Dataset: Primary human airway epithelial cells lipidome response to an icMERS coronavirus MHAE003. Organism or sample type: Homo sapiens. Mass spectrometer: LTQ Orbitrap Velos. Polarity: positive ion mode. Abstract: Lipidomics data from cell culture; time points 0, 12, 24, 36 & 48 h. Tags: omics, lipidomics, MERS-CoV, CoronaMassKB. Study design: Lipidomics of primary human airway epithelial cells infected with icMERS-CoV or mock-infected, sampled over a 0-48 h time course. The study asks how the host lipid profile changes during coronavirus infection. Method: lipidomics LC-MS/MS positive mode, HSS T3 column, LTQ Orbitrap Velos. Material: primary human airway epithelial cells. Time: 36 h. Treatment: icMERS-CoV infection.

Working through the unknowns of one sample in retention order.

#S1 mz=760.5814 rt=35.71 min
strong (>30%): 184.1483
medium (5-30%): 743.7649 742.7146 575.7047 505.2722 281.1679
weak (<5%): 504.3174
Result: Composition C42H83NO8P+; not identified further. A better scan would help confirm this. Much of the strong signal is not assigned to this ion.

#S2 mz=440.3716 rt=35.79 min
strong (>30%): 422.3976 405.3716 377.3768 340.3204 [C21H42NO2+] 123.1166 [C9H15+] 109.1007 [C8H13+] 95.0854 [C7H11+]
medium (5-30%): 384.1415 282.3137 [C19H40N+] 97.1013 [C7H13+]
Result: Tentative composition C26H50NO4+. (p = 0.77)

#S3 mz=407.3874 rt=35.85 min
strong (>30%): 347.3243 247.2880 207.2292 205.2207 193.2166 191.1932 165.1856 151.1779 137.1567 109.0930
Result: Composition C27H51O2+; not identified further. A better scan would help confirm this. Much of the strong signal is not assigned to this ion.

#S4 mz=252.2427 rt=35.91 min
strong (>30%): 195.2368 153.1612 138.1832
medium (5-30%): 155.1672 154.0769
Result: Composition C15H30N3+; not identified further. A better scan would help confirm this. Much of the strong signal is not assigned to this ion.

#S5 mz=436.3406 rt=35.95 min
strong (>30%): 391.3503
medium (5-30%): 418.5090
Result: Tentative composition C26H46NO4+. Much of the strong signal is not assigned to this ion.

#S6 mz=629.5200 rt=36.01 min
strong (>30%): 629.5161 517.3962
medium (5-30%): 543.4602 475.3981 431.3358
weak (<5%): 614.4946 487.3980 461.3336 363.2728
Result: Likely inorganic or metal-containing ion. A better scan would help confirm this. (p = 0.77)

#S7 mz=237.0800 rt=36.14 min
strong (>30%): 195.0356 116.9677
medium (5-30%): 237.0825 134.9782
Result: Likely calcium adduct ion: CaC8H21O3S+. (p = 0.93)

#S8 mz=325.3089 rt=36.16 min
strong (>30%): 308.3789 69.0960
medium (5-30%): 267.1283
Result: Tentative composition C21H41O2+. Another ion of the same compound would help confirm this. Much of the strong signal is not assigned to this ion.

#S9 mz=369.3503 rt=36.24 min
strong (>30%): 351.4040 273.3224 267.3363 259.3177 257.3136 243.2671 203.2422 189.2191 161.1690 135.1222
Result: Composition C27H45+; not identified further. A better scan would help confirm this. Much of the strong signal is not assigned to this ion.

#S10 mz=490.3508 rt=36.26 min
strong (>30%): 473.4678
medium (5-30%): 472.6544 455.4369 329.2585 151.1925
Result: Tentative composition C29H48NO5+. A better scan would help confirm this. Much of the strong signal is not assigned to this ion.

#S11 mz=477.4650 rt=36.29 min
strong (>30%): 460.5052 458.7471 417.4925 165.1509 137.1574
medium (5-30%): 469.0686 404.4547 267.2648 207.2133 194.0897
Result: Tentative composition C32H61O2+. A better scan would help confirm this. Much of the strong signal is not assigned to this ion.

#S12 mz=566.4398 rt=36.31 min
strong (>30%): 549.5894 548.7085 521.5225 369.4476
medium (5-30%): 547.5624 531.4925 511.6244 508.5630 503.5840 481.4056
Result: Tentative composition C33H60NO6+. A better scan would help confirm this.

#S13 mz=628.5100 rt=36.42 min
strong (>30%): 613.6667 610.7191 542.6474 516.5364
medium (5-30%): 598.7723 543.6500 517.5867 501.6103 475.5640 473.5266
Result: Likely inorganic or metal-containing ion. (p = 0.65)

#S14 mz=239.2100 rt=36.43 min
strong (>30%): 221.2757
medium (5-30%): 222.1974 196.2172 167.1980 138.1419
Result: Composition C14H27N2O+; not identified further. A better scan would help confirm this. Much of the strong signal is not assigned to this ion.

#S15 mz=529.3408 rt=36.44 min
strong (>30%): 417.2181 [C24H34O4P+] 361.1559 [C20H26O4P+]
medium (5-30%): 473.2808 [C28H42O4P+ (C4H8 lost)] 305.0934 [C16H18O4P+]
Result: Tentative composition C32H50O4P+. (p = 0.52)
